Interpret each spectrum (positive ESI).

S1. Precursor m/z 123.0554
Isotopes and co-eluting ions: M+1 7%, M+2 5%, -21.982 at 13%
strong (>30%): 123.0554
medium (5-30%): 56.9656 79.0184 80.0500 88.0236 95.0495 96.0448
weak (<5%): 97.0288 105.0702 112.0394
The ion is C6H7N2O+. Elutes at 6.0 min. Collision energy 30.

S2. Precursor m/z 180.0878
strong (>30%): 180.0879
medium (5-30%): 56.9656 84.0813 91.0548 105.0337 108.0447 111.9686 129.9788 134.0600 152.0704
Ion formula probably C7H10N5O+. This spectrum alone may not be enough to confirm it. The spectrum may be mixed. Elutes at 6.0 min. Collision energy 30.

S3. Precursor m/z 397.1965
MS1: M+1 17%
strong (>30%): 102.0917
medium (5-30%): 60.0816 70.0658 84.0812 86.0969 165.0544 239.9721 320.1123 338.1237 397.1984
Mass differences fit C3H9N to 338.1237. Candidate ion formulas, none certain: C19H29N2O7+ (score 0.63, explains 69%). Top candidate: [M+H]+ of C19H28N2O7. Assuming C19H29N2O7+: fragment formulas: 338.1237 C16H20NO7+, 320.1123 C16H18NO6+, 165.0544 C9H9O3+, 102.0917 C5H12NO+, 86.0969 C5H12N+, 84.0812 C5H10N+, 70.0658 C4H8N+, 60.0816 C3H10N+. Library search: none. Elutes at 6.0 min. Collision energy 30.

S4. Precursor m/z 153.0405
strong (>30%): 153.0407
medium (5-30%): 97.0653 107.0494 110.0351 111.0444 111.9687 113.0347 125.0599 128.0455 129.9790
Ion formula probably C5H5N4O2+. This scan alone may not settle the call. The spectrum may be mixed. Elutes at 6.0 min. Collision energy 30.

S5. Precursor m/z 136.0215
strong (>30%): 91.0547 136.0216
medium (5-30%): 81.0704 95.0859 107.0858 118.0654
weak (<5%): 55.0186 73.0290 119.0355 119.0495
No formula scored well. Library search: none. The spectrum may be mixed. Elutes at 6.0 min. Collision energy 30.

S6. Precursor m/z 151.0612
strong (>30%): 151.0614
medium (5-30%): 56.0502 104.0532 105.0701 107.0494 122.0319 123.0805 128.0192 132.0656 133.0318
Ion formula probably C6H7N4O+. This spectrum alone may not be enough to confirm it. The spectrum may be mixed. Elutes at 6.0 min. Collision energy 30.

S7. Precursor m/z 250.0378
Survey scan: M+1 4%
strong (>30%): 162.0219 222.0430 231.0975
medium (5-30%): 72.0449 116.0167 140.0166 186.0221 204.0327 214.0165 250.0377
Ion formula probably C8H12NO6S+. Confidence 0.66. Elutes at 6.0 min. Collision energy 30.
Peaks: 72.0449 C3H6NO+ (C5H6O5S lost) | 116.0167 C4H6NOS+ (C4H6O5 lost) | 140.0166 C6H6NOS+ (C2H6O5 lost) | 162.0219 C5H8NO3S+ (C3H4O3 lost) | 186.0221 C7H8NO3S+ (CH2O2 + H2O lost) | 204.0327 C7H10NO4S+ (CH2O2 lost) | 214.0165 C8H8NO4S+ (2 H2O lost) | 222.0430 C7H12NO5S+ (CO lost) | 250.0377 C8H12NO6S+ precursor

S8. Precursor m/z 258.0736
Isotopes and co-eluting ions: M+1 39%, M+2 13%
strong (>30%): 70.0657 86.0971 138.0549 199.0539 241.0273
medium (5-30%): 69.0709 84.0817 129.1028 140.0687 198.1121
By mass alone: 138.0549 C7H8NO2+, 86.0971 C5H12N+, 70.0657 C4H8N+. Commonly read as 86.0971 (leucine or isoleucine immonium), 70.0657 (proline immonium), though other structures fit. No formula scored well. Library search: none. Elutes at 6.0 min. Collision energy 30.

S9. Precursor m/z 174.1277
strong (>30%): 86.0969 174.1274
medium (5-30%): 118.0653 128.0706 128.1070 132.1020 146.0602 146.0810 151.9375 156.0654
Ion formula probably C12H16N+. The spectrum may be mixed. Elutes at 6.0 min. Collision energy 30.

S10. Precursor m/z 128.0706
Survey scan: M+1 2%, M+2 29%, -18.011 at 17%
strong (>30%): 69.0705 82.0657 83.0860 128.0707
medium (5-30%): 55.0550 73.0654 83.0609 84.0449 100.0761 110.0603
Ion formula probably C6H10NO2+. Confidence 0.81. Elutes at 6.1 min. Collision energy 30.
Peaks: 55.0550 C4H7+ (C2H3NO2 lost) | 69.0705 C5H9+ (CHNO2 lost) | 73.0654 C4H9O+ (C2HNO lost) | 82.0657 C5H8N+ (CH2O2 lost) | 84.0449 C4H6NO+ (C2H4O lost) | 100.0761 C5H10NO+ (CO lost) | 110.0603 C6H8NO+ (H2O lost) | 128.0707 C6H10NO2+ precursor

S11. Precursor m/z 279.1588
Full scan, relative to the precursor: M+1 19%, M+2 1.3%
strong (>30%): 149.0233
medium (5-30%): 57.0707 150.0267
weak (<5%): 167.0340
Tentatively Dibutyl phthalate, CCCCOC(=O)c1ccccc1C(=O)OCCCC or a related isomer (C16H22O4, [M+H]+). Confidence 0.55. Elutes at 6.1 min. Collision energy 30.
Candidates for C16H22O4 [M+H]+, with the chance of each: Dibutyl phthalate, CCCCOC(=O)c1ccccc1C(=O)OCCCC 0.55 | Diisobutyl phthalate, CC(C)COC(=O)c1ccccc1C(=O)OCC(C)C 0.11 | not listed 0.34
Peaks: 57.0707 C4H9+ | 149.0233 C8H5O3+ (C8H18O lost)

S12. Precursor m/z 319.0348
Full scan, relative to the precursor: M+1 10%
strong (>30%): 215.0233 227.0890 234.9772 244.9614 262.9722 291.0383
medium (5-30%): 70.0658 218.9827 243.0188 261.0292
Mass differences fit C4H8 to 262.9722. By mass alone: 70.0658 C4H8N+. Commonly read as 70.0658 (proline immonium), though other structures fit. No formula scored well. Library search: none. Elutes at 6.1 min. Collision energy 30.

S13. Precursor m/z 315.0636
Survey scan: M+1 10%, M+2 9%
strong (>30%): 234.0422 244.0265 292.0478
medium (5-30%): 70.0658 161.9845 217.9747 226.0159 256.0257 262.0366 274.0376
Reads as iron adduct ion (FeC11H19N2O5+). Confidence 0.82. Elutes at 6.1 min. Collision energy 30.

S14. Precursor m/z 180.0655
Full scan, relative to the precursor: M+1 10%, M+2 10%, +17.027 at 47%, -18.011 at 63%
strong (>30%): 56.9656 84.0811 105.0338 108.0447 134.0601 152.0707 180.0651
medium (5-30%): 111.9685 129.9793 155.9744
Ion C9H10NO3+, likely [M+H]+ of C9H9NO3; structure open. Confidence 0.72. Elutes at 6.1 min. Collision energy 30.
Candidates for C9H9NO3 [M+H]+, with the chance of each: Hippuric acid, O=C(O)CNC(=O)c1ccccc1 0.10 | CC1C(=O)OCc2ccc(C=O)n21 0.10 | N-(3,4-dihydroxyphenyl)prop-2-enamide, C=CC(=O)Nc1ccc(O)c(O)c1 0.04 | not listed 0.76
Peaks: 105.0338 C7H5O+ (C2H5NO2 lost) | 108.0447 C6H6NO+ (C3H4O2 lost) | 134.0601 C8H8NO+ (CH2O2 lost) | 152.0707 C8H10NO2+ (CO lost) | 180.0651 C9H10NO3+ precursor

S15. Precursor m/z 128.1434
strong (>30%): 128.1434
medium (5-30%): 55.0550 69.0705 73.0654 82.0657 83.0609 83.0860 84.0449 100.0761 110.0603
Ion C8H18N+, likely [M+H]+ of C8H17N; structure open. The spectrum may be mixed. Elutes at 6.1 min. Collision energy 30.

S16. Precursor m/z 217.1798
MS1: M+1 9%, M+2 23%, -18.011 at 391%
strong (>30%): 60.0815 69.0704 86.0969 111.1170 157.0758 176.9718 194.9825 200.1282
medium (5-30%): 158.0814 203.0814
By mass alone: 111.1170 C8H15+, 69.0704 C5H9+. No formula scored well. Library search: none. Elutes at 6.1 min. Collision energy 30.

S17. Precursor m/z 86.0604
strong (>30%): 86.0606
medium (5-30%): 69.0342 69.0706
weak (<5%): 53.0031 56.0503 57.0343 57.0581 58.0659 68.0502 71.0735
Ion C4H8NO+, likely [M+H]+ of C4H7NO; structure open. The spectrum may be mixed. Elutes at 6.1 min. Collision energy 30.

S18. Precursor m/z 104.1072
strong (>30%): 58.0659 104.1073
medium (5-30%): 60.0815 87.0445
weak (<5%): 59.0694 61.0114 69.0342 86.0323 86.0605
Ion formula probably C5H14NO+. This ion alone may not settle the call. Confidence 0.86. The spectrum may be mixed. Elutes at 6.1 min. Collision energy 30.
Peaks: 58.0659 C3H8N+ (C2H6O lost) | 60.0815 C3H10N+ (C2H4O lost) | 104.1073 C5H14NO+ precursor

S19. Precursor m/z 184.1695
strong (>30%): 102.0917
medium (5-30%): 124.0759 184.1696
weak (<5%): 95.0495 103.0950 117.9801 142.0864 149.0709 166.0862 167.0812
Ion formula probably C11H22NO+. This spectrum alone may not be enough to confirm it. Confidence 0.84. The spectrum may be mixed. Elutes at 6.1 min. Collision energy 30.
Peaks: 102.0917 C5H12NO+ (C6H10 lost) | 184.1696 C11H22NO+ precursor

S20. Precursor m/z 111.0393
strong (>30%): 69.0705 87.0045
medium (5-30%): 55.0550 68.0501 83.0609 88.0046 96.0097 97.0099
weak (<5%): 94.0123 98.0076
No formula scored well. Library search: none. The spectrum may be mixed. Elutes at 6.1 min. Collision energy 30.

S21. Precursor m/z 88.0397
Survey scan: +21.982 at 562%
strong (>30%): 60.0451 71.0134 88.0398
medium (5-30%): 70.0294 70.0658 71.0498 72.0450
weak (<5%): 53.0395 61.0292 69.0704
Ion C3H6NO2+, likely [M+H]+ of C3H5NO2; structure open. Confidence 0.82. Elutes at 6.1 min. Collision energy 30.
Candidates for C3H5NO2 [M+H]+, with the chance of each: 3-oxopropanamide, NC(=O)CC=O 0.28 | not listed 0.72
Peaks: 60.0451 C2H6NO+ (CO lost) | 70.0294 C3H4NO+ (H2O lost) | 71.0134 C3H3O2+ (NH3 lost) | 88.0398 C3H6NO2+ precursor

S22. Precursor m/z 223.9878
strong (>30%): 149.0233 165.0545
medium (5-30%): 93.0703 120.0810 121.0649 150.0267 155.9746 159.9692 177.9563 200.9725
Reads as iron adduct ion (FeC7H8N2O3+). This scan alone may not settle the call. Confidence 0.91. The spectrum may be mixed. Elutes at 6.1 min. Collision energy 30.

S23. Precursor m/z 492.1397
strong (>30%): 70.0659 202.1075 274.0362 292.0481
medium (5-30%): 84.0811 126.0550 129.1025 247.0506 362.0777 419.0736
By mass alone: 129.1025 C6H13N2O+, 126.0550 C6H8NO2+, 84.0811 C5H10N+. Commonly read as 84.0811 (lysine or pipecolate immonium), though other structures fit. No formula scored well. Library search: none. Elutes at 6.1 min. Collision energy 30.

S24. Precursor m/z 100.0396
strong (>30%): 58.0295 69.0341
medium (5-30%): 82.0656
Ion formula probably C4H6NO2+. Confidence 0.63. The spectrum may be mixed. Elutes at 6.1 min. Collision energy 30.
Peaks: 58.0295 C2H4NO+ (C2H2O lost)

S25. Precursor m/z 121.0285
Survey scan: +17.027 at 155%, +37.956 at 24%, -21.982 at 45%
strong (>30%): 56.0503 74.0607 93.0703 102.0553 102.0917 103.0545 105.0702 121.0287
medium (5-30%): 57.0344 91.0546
Ion formula probably C7H5O2+. This spectrum alone may not be enough to confirm it. Elutes at 6.1 min. Collision energy 30.

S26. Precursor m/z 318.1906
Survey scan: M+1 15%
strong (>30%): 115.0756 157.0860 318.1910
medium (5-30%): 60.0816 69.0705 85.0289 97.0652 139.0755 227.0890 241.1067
Ion C15H28NO6+, likely [M+H]+ of C15H27NO6; structure open. Confidence 0.84. Elutes at 6.1 min. Collision energy 30.
Peaks: 60.0816 C3H10N+ | 69.0705 C5H9+ | 85.0289 C4H5O2+ | 97.0652 C6H9O+ | 115.0756 C6H11O2+ | 139.0755 C8H11O2+ (C7H17NO4 lost) | 157.0860 C8H13O3+ (C7H15NO3 lost) | 241.1067 C12H17O5+ (C3H11NO lost) | 318.1910 C15H28NO6+ precursor

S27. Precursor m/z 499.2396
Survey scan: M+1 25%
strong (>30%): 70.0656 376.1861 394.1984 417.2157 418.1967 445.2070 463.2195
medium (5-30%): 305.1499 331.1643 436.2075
Mass differences fit 2 H2O to 463.2195. By mass alone: 70.0656 C4H8N+. Commonly read as 70.0656 (proline immonium), though other structures fit. Candidate ion formulas, none certain: C22H35N4O9+ (score 0.41, explains 96%). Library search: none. Elutes at 6.1 min. Collision energy 30.

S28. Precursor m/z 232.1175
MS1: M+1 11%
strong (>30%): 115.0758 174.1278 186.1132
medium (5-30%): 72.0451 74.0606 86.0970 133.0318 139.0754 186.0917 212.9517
Ion formula probably C10H18NO5+. Confidence 0.73. Elutes at 6.1 min. Collision energy 30.
Peaks: 72.0451 C3H6NO+ (C7H12O4 lost) | 74.0606 C3H8NO+ (C7H10O4 lost) | 86.0970 C5H12N+ (C5H6O5 lost) | 115.0758 C6H11O2+ (C4H7NO3 lost) | 139.0754 C8H11O2+ (C2H7NO3 lost) | 186.1132 C9H16NO3+ (CH2O2 lost)

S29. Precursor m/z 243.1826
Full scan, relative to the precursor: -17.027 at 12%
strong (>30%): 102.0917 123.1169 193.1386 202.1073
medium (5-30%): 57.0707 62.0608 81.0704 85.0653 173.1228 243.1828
By mass alone: 123.1169 C9H15+, 102.0917 C5H12NO+, 81.0704 C6H9+, 62.0608 C2H8NO+. No formula scored well. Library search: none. Elutes at 6.1 min. Collision energy 30.

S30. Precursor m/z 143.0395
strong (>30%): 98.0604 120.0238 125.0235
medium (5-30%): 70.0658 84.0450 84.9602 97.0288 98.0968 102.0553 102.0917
By mass alone: 98.0604 C5H8NO+, 84.0450 C4H6NO+, 70.0658 C4H8N+. No formula scored well. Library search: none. The spectrum may be mixed. Elutes at 6.1 min. Collision energy 30.

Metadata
Sample origin: Mus musculus
Acquired on: Thermo Q Exactive Orbitrap
Treatment: sham surgery
Method: positive mode
Material: kidney
Time: day 21 after surgery
Strain: C57BL/6
Run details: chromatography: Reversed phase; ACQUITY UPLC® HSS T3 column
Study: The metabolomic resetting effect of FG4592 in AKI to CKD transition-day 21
